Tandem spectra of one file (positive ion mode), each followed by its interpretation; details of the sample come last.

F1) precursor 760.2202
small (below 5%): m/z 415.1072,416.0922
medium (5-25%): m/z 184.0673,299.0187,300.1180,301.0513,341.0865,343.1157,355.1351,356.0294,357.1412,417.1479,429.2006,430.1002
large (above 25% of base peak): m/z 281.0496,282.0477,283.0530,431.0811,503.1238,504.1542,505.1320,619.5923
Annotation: Likely siloxane background ion. A better scan would help confirm this. It comes off at 22.7 min.

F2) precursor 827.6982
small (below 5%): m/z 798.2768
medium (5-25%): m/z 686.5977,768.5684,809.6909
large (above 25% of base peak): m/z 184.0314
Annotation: A weak lead: SM 43:2;O2, C48H95N2O6P, [M+H]+. It comes off at 23.6 min.
Peak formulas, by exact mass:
809.6909 C48H94N2O5P+ loss of H2O

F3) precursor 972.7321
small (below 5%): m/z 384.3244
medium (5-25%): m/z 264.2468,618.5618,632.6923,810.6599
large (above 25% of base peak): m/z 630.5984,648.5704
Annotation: The ion is C54H102NO13+. A better scan would help confirm this. It comes off at 23.8 min.

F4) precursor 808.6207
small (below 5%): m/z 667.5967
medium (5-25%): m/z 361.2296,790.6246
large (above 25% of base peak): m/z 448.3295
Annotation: The ion is C47H87NO7P+. Likely class: Glycerophospholipids. A better scan would help confirm this. It comes off at 24.0 min.

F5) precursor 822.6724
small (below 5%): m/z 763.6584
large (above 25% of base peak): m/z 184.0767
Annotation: Ion formula probably C49H93NO6P+. It comes off at 24.0 min.

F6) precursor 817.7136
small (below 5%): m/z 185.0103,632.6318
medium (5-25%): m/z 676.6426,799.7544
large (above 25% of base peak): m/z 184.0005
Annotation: A weak lead: SM 42:0;O2, C47H97N2O6P, [M+H]+. This ion alone may not settle the call. It comes off at 24.7 min.
Peak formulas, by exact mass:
184.0005 C3H7NO6P+

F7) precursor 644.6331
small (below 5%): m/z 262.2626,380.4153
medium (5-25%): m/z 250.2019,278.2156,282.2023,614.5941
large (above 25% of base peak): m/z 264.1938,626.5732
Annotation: The ion is C43H82NO2+. A better scan would help confirm this. Much of the strong signal is not assigned to this ion. It comes off at 24.8 min.

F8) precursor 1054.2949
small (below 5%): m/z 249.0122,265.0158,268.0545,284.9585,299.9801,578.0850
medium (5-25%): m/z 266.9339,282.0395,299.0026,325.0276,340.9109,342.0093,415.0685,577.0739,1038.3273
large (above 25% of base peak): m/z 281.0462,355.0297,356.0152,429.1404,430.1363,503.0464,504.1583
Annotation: Likely siloxane background ion. A better scan would help confirm this. It comes off at 25.0 min.

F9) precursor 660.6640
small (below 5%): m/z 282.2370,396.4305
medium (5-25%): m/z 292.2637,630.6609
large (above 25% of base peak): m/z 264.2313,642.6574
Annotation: Ion formula probably C44H86NO2+. It comes off at 26.0 min.
Peak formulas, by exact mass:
264.2313 C17H30NO+
292.2637 C19H34NO+
642.6574 C44H84NO+ loss of H2O

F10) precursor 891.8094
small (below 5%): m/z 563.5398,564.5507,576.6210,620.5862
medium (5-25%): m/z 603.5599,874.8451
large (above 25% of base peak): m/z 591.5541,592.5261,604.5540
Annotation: Ion formula probably C55H107N2O6+. This ion alone may not settle the call. It comes off at 28.0 min.

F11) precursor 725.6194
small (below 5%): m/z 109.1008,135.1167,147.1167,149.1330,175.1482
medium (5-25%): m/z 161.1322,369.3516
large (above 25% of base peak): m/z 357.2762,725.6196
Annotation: A weak lead: CE 22:3, C49H82O2, [M+Na]+. It comes off at 28.9 min.
Peak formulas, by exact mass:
147.1167 C11H15+
161.1322 C12H17+
357.2762 C22H38NaO2+
369.3516 C27H45+
725.6196 C49H82NaO2+ precursor

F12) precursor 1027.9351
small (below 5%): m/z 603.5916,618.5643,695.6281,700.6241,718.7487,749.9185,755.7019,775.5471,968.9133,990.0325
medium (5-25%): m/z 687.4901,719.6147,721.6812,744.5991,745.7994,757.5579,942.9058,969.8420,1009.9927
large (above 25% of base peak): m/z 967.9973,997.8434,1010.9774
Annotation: Ion formula probably C65H123N2O6+. This ion alone may not settle the call. Much of the strong signal is not assigned to this ion. It comes off at 29.3 min.

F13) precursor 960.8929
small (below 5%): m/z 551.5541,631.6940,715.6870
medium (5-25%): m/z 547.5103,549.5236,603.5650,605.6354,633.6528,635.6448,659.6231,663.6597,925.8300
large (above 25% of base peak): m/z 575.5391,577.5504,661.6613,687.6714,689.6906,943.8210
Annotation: Ion formula probably C61H118NO6+. It comes off at 29.4 min.

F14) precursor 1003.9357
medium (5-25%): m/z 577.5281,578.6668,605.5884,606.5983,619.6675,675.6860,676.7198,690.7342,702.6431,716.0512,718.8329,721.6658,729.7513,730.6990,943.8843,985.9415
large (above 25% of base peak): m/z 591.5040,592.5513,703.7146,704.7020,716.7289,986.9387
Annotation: Ion formula probably C63H123N2O6+. This ion alone may not settle the call. It comes off at 29.8 min.
Peak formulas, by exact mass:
577.5281 C36H69N2O3+
605.5884 C40H77O3+
716.7289 C48H94NO2+
729.7513 C50H97O2+
943.8843 C60H115N2O5+ loss of C3H8O
986.9387 C63H122N2O5+•

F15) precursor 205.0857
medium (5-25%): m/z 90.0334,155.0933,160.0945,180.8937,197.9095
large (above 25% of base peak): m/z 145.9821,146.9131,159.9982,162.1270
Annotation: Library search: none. No confident formula. It comes off at 31.2 min.

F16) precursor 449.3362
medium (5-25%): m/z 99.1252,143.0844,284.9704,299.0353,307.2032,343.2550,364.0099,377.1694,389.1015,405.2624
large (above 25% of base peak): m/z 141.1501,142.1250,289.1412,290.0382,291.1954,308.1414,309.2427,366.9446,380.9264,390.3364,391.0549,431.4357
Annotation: Ion formula probably C26H45N2O4+. Much of the strong signal is not assigned to this ion. It comes off at 32.6 min.

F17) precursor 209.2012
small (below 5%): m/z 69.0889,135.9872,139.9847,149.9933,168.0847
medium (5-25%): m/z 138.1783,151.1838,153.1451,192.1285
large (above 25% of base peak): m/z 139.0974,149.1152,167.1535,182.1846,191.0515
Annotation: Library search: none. No confident formula. Mass differences fit C3H6 to 167.1535. Fragments with one fitting formula: 167.1535 C10H19N2+. It comes off at 33.8 min.

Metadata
Source: Homo sapiens
MS platform: LTQ Orbitrap Velos
Strain: Huh7 cell line
Method: positive ion mode lipidomics, LC-MS/MS
Time: 24 h post infection
Treatment: Zika virus infection
Material: cultured cells (lipid extract)
Data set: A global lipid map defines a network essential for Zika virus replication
